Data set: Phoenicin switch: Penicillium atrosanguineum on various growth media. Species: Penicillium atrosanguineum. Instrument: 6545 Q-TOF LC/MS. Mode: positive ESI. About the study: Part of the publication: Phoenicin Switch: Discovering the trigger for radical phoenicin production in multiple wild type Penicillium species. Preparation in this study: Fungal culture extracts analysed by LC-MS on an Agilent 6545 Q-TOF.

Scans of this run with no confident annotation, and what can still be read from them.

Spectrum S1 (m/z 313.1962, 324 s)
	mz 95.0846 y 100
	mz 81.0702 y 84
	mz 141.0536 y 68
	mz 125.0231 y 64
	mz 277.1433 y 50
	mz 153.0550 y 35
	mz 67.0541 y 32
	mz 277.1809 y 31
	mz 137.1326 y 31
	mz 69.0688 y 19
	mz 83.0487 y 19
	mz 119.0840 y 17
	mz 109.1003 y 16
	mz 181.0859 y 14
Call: Small ions: 137.1326 C10H17+, 109.1003 C8H13+, 95.0846 C7H11+, 81.0702 C6H9+, 69.0688 C5H9+, 67.0541 C5H7+. No confident formula. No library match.

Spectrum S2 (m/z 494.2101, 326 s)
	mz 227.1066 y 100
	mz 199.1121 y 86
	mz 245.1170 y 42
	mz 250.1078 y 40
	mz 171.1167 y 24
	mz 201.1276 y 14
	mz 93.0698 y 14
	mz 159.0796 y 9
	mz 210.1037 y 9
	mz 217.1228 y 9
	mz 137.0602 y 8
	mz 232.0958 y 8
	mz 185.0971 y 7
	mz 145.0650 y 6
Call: Small ions: 171.1167 C13H15+, 93.0698 C7H9+. No confident formula. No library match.

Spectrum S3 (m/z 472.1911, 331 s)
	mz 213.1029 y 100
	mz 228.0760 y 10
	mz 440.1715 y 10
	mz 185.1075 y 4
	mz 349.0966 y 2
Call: Candidate ion formulas, none certain: C20H30N3O10+ 0.09. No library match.

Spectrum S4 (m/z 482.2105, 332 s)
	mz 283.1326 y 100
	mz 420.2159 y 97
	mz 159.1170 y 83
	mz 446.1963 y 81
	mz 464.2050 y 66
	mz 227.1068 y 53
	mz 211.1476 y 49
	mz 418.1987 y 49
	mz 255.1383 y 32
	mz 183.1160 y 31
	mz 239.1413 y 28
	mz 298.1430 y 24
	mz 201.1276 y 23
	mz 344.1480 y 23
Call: Small ions: 159.1170 C12H15+. No confident formula. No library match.

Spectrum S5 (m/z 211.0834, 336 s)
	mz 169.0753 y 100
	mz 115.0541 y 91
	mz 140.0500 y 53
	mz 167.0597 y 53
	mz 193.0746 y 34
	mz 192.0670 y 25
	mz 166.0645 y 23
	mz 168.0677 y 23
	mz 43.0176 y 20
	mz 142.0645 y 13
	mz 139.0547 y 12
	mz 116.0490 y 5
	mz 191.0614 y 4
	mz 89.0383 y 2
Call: C13H11N2O+; most likely C13H10N2O as [M+H]+. No structure assigned.
Peak formulas, by exact mass: 43.0176: C2H3O+ | 115.0541: C9H7+ | 116.0490: C8H6N+ | 139.0547: C11H7+ | 140.0500: C10H6N+ | 142.0645: C10H8N+ | 166.0645: C12H8N+ | 167.0597: C11H7N2+ | 168.0677: C11H8N2+• | 169.0753: C11H9N2+ | 192.0670: C13H8N2+• | 193.0746: C13H9N2+

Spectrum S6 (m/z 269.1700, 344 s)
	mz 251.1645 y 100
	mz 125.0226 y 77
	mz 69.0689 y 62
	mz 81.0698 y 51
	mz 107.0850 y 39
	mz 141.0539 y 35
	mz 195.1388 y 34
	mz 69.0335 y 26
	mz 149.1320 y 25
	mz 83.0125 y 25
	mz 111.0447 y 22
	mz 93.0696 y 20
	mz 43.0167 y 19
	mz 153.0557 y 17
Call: Small ions: 81.0698 C6H9+, 69.0689 C5H9+, 43.0167 C2H3O+. No confident formula. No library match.

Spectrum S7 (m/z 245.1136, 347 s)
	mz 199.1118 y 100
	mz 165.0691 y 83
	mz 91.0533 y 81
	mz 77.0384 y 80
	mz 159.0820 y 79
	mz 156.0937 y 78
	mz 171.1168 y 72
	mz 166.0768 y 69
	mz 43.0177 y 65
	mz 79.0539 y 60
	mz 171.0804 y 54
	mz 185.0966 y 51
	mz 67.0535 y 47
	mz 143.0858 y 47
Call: Small ions: 79.0539 C6H7+, 77.0384 C6H5+, 67.0535 C5H7+, 43.0177 C2H3O+. No confident formula. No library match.

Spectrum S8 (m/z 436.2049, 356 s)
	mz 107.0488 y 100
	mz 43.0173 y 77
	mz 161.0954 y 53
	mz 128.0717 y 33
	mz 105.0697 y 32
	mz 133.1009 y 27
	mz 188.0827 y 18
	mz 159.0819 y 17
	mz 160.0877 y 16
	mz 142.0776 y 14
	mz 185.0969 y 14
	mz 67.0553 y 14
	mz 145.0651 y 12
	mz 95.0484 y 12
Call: Small ions: 133.1009 C10H13+, 105.0697 C8H9+, 43.0173 C2H3O+. No confident formula. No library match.

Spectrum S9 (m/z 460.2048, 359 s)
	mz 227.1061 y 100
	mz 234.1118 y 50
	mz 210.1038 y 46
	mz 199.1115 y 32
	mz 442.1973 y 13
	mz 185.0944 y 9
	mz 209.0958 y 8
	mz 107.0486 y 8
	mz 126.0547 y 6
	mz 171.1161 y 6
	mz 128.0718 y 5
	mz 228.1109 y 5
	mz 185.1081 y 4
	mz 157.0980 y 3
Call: Small ions: 171.1161 C13H15+. Candidate ion formulas, none certain: C23H30N3O7+ 0.15. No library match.

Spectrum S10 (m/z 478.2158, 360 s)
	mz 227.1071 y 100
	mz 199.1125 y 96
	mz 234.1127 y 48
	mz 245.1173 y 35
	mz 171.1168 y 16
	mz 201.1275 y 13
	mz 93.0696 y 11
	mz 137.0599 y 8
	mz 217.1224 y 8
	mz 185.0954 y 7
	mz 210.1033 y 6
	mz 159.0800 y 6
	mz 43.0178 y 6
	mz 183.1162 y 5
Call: Small ions: 171.1168 C13H15+, 93.0696 C7H9+, 43.0178 C2H3O+. No confident formula. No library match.

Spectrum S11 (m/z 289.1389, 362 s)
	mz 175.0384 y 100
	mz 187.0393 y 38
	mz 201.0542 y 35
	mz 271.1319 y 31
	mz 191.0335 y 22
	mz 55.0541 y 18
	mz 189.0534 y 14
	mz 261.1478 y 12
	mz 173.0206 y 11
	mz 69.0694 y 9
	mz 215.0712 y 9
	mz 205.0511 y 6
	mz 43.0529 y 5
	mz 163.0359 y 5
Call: Small ions: 69.0694 C5H9+, 55.0541 C4H7+. No confident formula. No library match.

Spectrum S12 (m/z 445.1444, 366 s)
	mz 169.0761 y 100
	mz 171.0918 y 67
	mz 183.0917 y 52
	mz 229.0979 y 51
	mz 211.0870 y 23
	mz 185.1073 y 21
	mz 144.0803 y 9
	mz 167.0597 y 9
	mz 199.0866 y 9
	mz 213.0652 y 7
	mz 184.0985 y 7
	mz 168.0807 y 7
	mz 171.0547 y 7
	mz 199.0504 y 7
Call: Small ions: 144.0803 C10H10N+. Candidate ion formulas, none certain: C18H25N2O11+ 0.43; C22H26ClN4O2S+ 0.08. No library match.

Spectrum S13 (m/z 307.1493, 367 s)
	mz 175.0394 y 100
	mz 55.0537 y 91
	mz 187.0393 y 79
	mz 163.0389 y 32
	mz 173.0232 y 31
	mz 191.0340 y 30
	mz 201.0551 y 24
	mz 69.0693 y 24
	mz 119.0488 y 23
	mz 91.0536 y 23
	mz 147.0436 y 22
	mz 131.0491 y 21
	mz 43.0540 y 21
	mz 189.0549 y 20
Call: Small ions: 91.0536 C7H7+, 69.0693 C5H9+, 55.0537 C4H7+, 43.0540 C3H7+. No confident formula. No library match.

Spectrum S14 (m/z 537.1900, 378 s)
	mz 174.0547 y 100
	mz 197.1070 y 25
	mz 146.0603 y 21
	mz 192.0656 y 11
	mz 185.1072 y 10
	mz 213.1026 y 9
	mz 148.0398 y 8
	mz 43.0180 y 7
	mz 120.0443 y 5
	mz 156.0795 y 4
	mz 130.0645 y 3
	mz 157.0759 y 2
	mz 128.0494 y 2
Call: Small ions: 43.0180 C2H3O+. Candidate ion formulas, none certain: C21H33N2O14+ 0.25. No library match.

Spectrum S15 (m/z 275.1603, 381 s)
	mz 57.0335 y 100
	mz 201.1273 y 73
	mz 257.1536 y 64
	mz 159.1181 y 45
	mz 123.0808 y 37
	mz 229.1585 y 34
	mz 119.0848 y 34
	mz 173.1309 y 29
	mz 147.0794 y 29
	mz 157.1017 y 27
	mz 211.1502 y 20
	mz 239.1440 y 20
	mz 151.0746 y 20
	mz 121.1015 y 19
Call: Small ions: 123.0808 C8H11O+, 121.1015 C9H13+, 119.0848 C9H11+, 57.0335 C3H5O+. No confident formula. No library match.

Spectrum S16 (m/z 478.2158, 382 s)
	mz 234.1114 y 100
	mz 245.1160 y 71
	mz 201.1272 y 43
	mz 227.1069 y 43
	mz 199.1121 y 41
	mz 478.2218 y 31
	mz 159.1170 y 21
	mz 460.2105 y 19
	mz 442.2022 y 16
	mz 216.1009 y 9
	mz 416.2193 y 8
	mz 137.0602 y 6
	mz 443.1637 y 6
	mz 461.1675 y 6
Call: Small ions: 159.1170 C12H15+. Candidate ion formulas, none certain: C19H38NNaO9P+ 0.16. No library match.

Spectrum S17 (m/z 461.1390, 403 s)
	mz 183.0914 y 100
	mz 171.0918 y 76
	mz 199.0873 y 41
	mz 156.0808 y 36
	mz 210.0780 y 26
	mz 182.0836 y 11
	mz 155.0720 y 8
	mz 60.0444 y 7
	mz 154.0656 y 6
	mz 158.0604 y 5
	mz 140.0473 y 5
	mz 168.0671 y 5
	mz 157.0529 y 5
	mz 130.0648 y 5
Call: Small ions: 156.0808 C11H10N+, 60.0444 C2H6NO+. Candidate ion formulas, none certain: C18H25N2O12+ 0.35. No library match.

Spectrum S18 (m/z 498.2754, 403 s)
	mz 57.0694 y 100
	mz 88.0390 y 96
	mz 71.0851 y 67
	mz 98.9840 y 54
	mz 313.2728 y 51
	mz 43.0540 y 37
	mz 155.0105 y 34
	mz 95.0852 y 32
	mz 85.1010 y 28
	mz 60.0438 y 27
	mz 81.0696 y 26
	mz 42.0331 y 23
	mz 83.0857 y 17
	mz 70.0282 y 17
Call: Small ions: 95.0852 C7H11+, 88.0390 C3H6NO2+, 85.1010 C6H13+, 83.0857 C6H11+, 81.0696 C6H9+, 71.0851 C5H11+, 70.0282 C3H4NO+, 60.0438 C2H6NO+, 57.0694 C4H9+, 43.0540 C3H7+, 42.0331 C2H4N+. No confident formula. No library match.

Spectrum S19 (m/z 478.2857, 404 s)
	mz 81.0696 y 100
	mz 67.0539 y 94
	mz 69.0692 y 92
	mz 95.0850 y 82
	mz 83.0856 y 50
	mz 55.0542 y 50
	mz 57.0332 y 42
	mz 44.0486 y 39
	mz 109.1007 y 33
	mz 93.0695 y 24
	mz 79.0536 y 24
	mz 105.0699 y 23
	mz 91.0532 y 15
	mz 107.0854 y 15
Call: Small ions: 109.1007 C8H13+, 107.0854 C8H11+, 105.0699 C8H9+, 95.0850 C7H11+, 93.0695 C7H9+, 83.0856 C6H11+, 81.0696 C6H9+, 79.0536 C6H7+, 69.0692 C5H9+, 67.0539 C5H7+, 57.0332 C3H5O+, 55.0542 C4H7+, 44.0486 C2H6N+. No confident formula. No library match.

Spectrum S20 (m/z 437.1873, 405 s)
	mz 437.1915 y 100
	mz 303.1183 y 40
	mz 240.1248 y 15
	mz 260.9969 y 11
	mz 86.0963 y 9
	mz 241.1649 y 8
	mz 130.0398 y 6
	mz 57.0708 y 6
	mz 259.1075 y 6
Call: Tentatively CC(C)CN(Cc1c(O)ccc2c(=O)c(-c3nc4ccccc4s3)coc12)CC(C)C (C25H28N2O3S, [M+H]+). A better scan would help confirm this.
Peak formulas, by exact mass: 57.0708: C4H9+ | 86.0963: C5H12N+ | 240.1248: C15H16N2O+• | 259.1075: C14H15N2O3+ | 437.1915: precursor
Chance of each structure for C25H28N2O3S [M+H]+: CC(C)CN(Cc1c(O)ccc2c(=O)c(-c3nc4ccccc4s3)coc12)CC(C)C (0.53) | not listed (0.47)

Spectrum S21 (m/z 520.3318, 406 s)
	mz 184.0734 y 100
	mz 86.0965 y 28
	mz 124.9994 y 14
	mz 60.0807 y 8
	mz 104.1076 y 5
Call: Small ions: 86.0965 C5H12N+, 60.0807 C3H10N+. No confident formula. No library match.

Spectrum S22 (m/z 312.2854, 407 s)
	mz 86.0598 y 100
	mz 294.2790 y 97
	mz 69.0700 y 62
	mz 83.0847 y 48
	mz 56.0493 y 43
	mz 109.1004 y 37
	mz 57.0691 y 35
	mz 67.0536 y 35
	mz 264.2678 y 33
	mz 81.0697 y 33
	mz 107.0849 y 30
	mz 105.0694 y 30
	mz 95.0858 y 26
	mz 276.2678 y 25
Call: Small ions: 109.1004 C8H13+, 107.0849 C8H11+, 105.0694 C8H9+, 95.0858 C7H11+, 86.0598 C4H8NO+, 83.0847 C6H11+, 81.0697 C6H9+, 69.0700 C5H9+, 67.0536 C5H7+, 57.0691 C4H9+, 56.0493 C3H6N+. No confident formula. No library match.

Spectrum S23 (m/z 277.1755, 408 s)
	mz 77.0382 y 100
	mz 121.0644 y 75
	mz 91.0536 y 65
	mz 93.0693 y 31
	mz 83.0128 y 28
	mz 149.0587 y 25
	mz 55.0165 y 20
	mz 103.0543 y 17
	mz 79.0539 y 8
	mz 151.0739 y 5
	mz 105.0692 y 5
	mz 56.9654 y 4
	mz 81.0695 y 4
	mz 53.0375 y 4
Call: Small ions: 93.0693 C7H9+, 83.0128 C4H3O2+, 79.0539 C6H7+, 77.0382 C6H5+. Candidate ion formulas, none certain: C12H25N2O5+ 0.21. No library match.

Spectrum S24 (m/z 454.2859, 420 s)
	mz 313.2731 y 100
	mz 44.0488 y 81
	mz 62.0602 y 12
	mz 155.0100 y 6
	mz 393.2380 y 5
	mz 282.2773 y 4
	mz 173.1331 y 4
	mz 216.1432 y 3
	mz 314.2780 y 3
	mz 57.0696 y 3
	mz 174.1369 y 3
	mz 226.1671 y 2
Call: Small ions: 62.0602 C2H8NO+, 44.0488 C2H6N+. No confident formula. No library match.

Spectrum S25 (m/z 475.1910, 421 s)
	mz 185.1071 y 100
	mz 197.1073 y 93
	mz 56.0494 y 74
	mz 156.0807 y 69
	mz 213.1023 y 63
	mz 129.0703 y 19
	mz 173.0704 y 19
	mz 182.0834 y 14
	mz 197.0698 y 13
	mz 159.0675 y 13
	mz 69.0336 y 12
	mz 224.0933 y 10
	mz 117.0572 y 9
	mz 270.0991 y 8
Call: Small ions: 156.0807 C11H10N+, 129.0703 C10H9+, 56.0494 C3H6N+. Candidate ion formulas, none certain: C20H31N2O11+ 0.17. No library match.

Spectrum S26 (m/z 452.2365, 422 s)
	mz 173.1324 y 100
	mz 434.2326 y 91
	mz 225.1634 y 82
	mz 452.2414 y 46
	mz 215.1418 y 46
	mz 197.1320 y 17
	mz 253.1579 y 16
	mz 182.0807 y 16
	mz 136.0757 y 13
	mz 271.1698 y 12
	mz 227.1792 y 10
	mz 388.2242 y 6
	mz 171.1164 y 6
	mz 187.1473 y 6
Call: Small ions: 173.1324 C13H17+, 171.1164 C13H15+. No confident formula. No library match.

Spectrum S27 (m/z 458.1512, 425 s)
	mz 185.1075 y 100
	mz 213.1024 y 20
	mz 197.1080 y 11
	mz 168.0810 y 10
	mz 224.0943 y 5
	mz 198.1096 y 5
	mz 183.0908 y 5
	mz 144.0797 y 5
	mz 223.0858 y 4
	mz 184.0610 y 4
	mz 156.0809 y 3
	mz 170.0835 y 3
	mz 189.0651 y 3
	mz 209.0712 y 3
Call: No confident formula. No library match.

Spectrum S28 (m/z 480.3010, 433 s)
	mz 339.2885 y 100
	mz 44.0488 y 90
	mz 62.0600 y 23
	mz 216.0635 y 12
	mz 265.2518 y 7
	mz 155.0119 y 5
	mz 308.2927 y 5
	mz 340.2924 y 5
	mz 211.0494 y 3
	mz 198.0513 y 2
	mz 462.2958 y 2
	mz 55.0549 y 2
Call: Small ions: 62.0600 C2H8NO+, 44.0488 C2H6N+. No confident formula. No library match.

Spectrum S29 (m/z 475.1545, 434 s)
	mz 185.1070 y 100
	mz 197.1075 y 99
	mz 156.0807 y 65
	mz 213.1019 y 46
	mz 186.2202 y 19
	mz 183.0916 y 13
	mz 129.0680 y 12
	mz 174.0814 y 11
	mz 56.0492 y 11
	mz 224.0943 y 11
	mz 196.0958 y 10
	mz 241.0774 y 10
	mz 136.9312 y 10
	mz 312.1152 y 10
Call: Small ions: 156.0807 C11H10N+, 56.0492 C3H6N+. No confident formula. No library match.
